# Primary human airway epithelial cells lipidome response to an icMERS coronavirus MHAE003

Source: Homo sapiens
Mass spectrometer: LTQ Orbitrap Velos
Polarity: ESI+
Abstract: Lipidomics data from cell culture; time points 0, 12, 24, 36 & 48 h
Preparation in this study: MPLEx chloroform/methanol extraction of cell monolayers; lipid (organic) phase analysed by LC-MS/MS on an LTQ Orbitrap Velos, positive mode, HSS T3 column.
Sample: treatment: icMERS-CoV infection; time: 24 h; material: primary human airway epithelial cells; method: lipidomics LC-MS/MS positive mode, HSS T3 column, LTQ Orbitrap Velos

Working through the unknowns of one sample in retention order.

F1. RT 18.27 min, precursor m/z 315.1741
91.0542 ... 14 C7H7+
117.0698 ... 100 C9H9+
135.0804 ... 2
149.0595 ... 7
286.3013 ... 3
Annotation?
Ion formula probably C23H23O+. A better scan would help confirm this.

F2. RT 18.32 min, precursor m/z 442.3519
109.1014 ... 13 C8H13+
121.0647 ... 70 C8H9O+
123.1166 ... 14 C9H15+
133.0858 ... 37
140.1431 ... 15
147.0810 ... 7 C10H11O+
165.0904 ... 56 C10H13O2+
209.1173 ... 21 C12H17O3+
248.2074 ... 9
271.1535 ... 100 C14H23O5+
Identity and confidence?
Ion C25H48NO5+, likely [M+NH4]+ of C25H44O5; structure open.

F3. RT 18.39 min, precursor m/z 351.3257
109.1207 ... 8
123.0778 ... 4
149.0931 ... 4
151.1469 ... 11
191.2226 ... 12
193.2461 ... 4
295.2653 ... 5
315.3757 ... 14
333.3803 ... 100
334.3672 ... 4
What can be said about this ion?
Ion formula probably C23H43O2+. A better scan would help confirm this. Much of the strong signal is not assigned to this ion.

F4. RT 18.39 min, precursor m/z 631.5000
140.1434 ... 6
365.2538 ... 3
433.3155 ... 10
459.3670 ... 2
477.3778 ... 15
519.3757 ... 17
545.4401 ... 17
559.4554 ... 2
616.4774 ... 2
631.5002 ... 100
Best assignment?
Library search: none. No confident formula. Fragments with one fitting formula: 140.1434 C9H18N+.

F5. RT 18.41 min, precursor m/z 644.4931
97.1012 ... 5 C7H13+
111.1167 ... 4
117.0909 ... 13 C6H13O2+
131.0701 ... 4 C6H11O3+
133.0858 ... 100 C6H13O3+
177.1118 ... 28 C8H17O4+
257.2469 ... 5 C16H33O2+
489.4002 ... 5
531.3995 ... 5
532.4011 ... 4
Which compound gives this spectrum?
Tentatively CCCCCCCCCCCCOCCOCCOCCOCCOCCOCCOCCOCCOCCOCCO or a related isomer (C32H66O11, [M+NH4]+). Likely class: Organooxygen compounds.
Candidates for C32H66O11 [M+NH4]+, with the chance of each: CCCCCCCCCCCCOCCOCCOCCOCCOCCOCCOCCOCCOCCOCCO 0.70 | none of these 0.30

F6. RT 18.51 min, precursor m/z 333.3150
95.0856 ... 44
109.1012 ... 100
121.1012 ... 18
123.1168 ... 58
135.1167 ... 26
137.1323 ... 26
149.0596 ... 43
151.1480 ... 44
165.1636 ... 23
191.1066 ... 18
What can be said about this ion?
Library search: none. Formula candidates: C23H41O+ (77% of fragment height). Fragments with one fitting formula: 165.1636 C12H21+, 151.1480 C11H19+, 137.1323 C10H17+, 135.1167 C10H15+, 123.1168 C9H15+, 121.1012 C9H13+, 109.1012 C8H13+, 95.0856 C7H11+.

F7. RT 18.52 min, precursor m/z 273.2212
135.0804 ... 32 C9H11O+
156.1746 ... 13
161.0960 ... 11 C11H13O+
175.1117 ... 23 C12H15O+ loss of C7H14
189.1272 ... 27 C13H17O+ loss of C6H12
203.1429 ... 28 C14H19O+ loss of C5H10
217.1585 ... 43 C15H21O+ loss of C4H8
231.1742 ... 14 C16H23O+ loss of C3H6
255.1743 ... 9
273.2214 ... 100 precursor
Best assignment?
Ion C19H29O+, likely [M+H]+ of C19H28O; structure open. Likely class: Prenol lipids.

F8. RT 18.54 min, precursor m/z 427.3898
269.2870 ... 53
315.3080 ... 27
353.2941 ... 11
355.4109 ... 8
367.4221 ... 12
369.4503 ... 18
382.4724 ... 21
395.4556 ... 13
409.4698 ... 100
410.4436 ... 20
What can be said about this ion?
Ion formula probably C25H51N2O3+. A better scan would help confirm this. Much of the strong signal is not assigned to this ion.

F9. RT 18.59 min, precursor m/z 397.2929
109.1011 ... 55 C8H13+
121.0646 ... 100 C8H9O+
123.1166 ... 25 C9H15+
133.0858 ... 33
135.0802 ... 16 C9H11O+
149.0595 ... 54 C9H9O2+
151.1479 ... 22 C11H19+
165.0907 ... 55 C10H13O2+
247.2053 ... 16 C17H27O+
275.1635 ... 18
Best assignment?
Tentatively nonoxynol 4, CCCCCCCCCc1ccc(OCCOCCOCCOCCO)cc1 or a related isomer (C23H40O5, [M+H]+).
Candidates for C23H40O5 [M+H]+, with the chance of each: nonoxynol 4, CCCCCCCCCc1ccc(OCCOCCOCCOCCO)cc1 0.08 | CCCCCCC(C)(C)c1ccc(OCCOCCOCCOCCO)cc1 0.06 | none of these 0.86

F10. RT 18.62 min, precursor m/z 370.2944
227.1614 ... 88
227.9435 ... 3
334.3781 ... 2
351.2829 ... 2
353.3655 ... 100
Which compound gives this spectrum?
Ion formula probably C21H40NO4+. Much of the strong signal is not assigned to this ion.

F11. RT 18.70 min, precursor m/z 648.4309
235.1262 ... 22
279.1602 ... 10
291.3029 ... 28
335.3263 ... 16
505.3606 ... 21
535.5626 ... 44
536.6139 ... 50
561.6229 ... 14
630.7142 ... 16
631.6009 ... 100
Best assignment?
The ion is C33H62NO11+. A better scan would help confirm this. Much of the strong signal is not assigned to this ion.

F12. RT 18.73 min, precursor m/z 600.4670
97.1012 ... 5 C7H13+
111.1168 ... 4 C8H15+
117.0909 ... 12 C6H13O2+
131.0701 ... 3
133.0858 ... 100 C6H13O3+
140.1433 ... 7
177.1118 ... 28 C8H17O4+
221.1384 ... 4
257.2468 ... 4 C16H33O2+
460.4115 ... 3
What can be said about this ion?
Likely Polidocanol, CCCCCCCCCCCCOCCOCCOCCOCCOCCOCCOCCOCCOCCO or a close isomer (C30H62O10, [M+NH4]+). Likely class: Organooxygen compounds.
Candidates for C30H62O10 [M+NH4]+, with the chance of each: Polidocanol, CCCCCCCCCCCCOCCOCCOCCOCCOCCOCCOCCOCCOCCO 0.90 | none of these 0.10

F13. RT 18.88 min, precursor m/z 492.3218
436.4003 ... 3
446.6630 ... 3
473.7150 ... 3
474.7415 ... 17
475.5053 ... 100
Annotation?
Ion formula probably C28H47NO4P+. A better scan would help confirm this. Much of the strong signal is not assigned to this ion.

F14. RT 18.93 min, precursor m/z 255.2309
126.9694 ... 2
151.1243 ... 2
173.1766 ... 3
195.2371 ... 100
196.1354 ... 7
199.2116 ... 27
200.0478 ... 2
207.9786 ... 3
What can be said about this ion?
Ion C16H31O2+, likely [M+H]+ of C16H30O2; structure open. Much of the strong signal is not assigned to this ion.

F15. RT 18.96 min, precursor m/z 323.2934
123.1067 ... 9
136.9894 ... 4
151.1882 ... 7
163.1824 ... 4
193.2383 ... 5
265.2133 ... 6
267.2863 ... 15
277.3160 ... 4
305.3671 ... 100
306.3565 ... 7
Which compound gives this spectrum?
The ion is C21H39O2+. A better scan would help confirm this. Much of the strong signal is not assigned to this ion.

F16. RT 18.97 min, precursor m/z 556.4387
95.0856 ... 2
97.1012 ... 6 C7H13+
111.1170 ... 3
117.0909 ... 10 C6H13O2+
123.1166 ... 2
131.0700 ... 3
133.0858 ... 100 C6H13O3+
177.1118 ... 21 C8H17O4+
356.3169 ... 5
415.2830 ... 6
What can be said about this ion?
Tentatively Octaethylene glycol monododecyl ether, CCCCCCCCCCCCOCCOCCOCCOCCOCCOCCOCCOCCO or a related isomer (C28H58O9, [M+NH4]+). Likely class: Organooxygen compounds.
Candidates for C28H58O9 [M+NH4]+, with the chance of each: Octaethylene glycol monododecyl ether, CCCCCCCCCCCCOCCOCCOCCOCCOCCOCCOCCOCCO 0.69 | none of these 0.31

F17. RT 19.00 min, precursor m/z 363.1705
251.0466 ... 99 C12H12O4P+
307.1091 ... 100 C16H20O4P+ loss of C4H8
363.1715 ... 28 precursor
What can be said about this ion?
Ion formula probably C20H28O4P+. Likely class: Organic phosphoric acids and derivatives.
Candidates for C20H27O4P [M+H]+, with the chance of each: bis(4-tert-butylphenyl) hydrogen phosphate, CC(C)(C)c1ccc(OP(=O)(O)Oc2ccc(C(C)(C)C)cc2)cc1 0.23 | bis(2-tert-butylphenyl) hydrogen phosphate, CC(C)(C)c1ccccc1OP(=O)(O)Oc1ccccc1C(C)(C)C 0.08 | none of these 0.69

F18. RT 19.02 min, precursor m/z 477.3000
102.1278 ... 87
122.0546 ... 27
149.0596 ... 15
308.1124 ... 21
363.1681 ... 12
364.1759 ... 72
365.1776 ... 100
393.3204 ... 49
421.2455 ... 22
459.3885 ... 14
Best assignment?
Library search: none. No confident formula. Fragments with one fitting formula: 102.1278 C6H16N+.

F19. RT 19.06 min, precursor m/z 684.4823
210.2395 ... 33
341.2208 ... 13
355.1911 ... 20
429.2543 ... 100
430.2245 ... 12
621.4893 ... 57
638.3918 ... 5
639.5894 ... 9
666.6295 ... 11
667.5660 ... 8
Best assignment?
Likely siloxane background ion. A better scan would help confirm this.

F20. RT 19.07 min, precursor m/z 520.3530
184.0730 ... 3
307.1092 ... 10 C16H20O4P+
363.1714 ... 100 C20H28O4P+
419.2338 ... 50 C24H36O4P+
475.2966 ... 10 C28H44O4P+ loss of C2H7N
Best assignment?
[M+NH4]+ of C30H47O4P; best candidate, uncertain: bis(2,4-ditert-butylphenyl) ethyl phosphate, CCOP(=O)(Oc1ccc(C(C)(C)C)cc1C(C)(C)C)Oc1ccc(C(C)(C)C)cc1C(C)(C)C.
Candidates for C30H47O4P [M+NH4]+, with the chance of each: bis(2,4-ditert-butylphenyl) ethyl phosphate, CCOP(=O)(Oc1ccc(C(C)(C)C)cc1C(C)(C)C)Oc1ccc(C(C)(C)C)cc1C(C)(C)C 0.63 | none of these 0.37

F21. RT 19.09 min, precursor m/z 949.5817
251.1626 ... 5 C15H23O3+
307.2218 ... 10
363.2982 ... 52
363.9522 ... 4
419.3462 ... 50
420.2098 ... 2
475.4261 ... 100 C28H60O3P+
476.0425 ... 4
Which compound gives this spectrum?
Ion formula probably C56H87O8P2+. A better scan would help confirm this.
Candidates for C28H43O4P [2M+H]+, with the chance of each: bis(2,4-ditert-butylphenyl) hydrogen phosphate, CC(C)(C)c1ccc(OP(=O)(O)Oc2ccc(C(C)(C)C)cc2C(C)(C)C)c(C(C)(C)C)c1 0.29 | bis(2,6-ditert-butylphenyl) hydrogen phosphate, CC(C)(C)c1cccc(C(C)(C)C)c1OP(=O)(O)Oc1c(C(C)(C)C)cccc1C(C)(C)C 0.03 | none of these 0.68

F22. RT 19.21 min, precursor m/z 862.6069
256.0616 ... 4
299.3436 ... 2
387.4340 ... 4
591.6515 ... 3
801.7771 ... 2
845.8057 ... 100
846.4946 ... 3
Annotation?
Ion formula probably C42H88NO16+. A better scan would help confirm this. Much of the strong signal is not assigned to this ion.

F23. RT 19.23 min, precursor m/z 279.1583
149.1317 ... 18 C11H17+
205.0851 ... 100 C12H13O3+ loss of C4H10O
223.2404 ... 3
262.3177 ... 2
Identity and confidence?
Ion C16H23O4+, likely [M+H]+ of C16H22O4; structure open.

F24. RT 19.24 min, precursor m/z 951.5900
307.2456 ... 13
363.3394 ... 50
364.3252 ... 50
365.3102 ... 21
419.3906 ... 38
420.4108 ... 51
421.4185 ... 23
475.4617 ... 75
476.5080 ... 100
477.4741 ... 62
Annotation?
Ion formula probably C56H87O8P2+. What was isolated is the M+2 isotope of that ion.

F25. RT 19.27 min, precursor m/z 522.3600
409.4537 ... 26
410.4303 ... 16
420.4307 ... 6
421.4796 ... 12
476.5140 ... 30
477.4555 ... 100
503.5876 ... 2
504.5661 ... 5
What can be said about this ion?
Ion formula probably C30H51NO4P+. What was isolated is the M+2 isotope of that ion.

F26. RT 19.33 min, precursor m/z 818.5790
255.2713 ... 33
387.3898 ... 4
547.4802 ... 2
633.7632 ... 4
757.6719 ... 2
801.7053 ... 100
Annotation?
The ion is C40H84NO15+. A better scan would help confirm this. Much of the strong signal is not assigned to this ion.

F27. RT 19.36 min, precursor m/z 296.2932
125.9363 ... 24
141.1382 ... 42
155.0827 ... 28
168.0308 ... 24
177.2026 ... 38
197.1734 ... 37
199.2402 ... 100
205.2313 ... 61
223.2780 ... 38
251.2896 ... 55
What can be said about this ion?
The ion is C19H38NO+. A better scan would help confirm this. Much of the strong signal is not assigned to this ion.

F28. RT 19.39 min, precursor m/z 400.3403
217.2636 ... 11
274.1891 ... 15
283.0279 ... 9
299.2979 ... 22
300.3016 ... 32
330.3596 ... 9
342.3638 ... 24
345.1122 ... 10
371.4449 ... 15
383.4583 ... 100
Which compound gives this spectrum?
Ion formula probably C23H46NO4+.

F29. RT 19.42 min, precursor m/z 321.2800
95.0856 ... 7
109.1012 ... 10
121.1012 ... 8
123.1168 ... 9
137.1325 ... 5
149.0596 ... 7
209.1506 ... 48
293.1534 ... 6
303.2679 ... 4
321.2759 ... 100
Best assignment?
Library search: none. No confident formula. Fragments with one fitting formula: 137.1325 C10H17+, 123.1168 C9H15+, 121.1012 C9H13+, 109.1012 C8H13+, 95.0856 C7H11+.

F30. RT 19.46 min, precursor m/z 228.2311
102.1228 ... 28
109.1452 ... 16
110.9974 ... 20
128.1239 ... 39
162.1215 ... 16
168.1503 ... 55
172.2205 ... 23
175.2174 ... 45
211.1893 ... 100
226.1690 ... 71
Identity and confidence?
Ion formula probably C14H30NO+. A better scan would help confirm this.
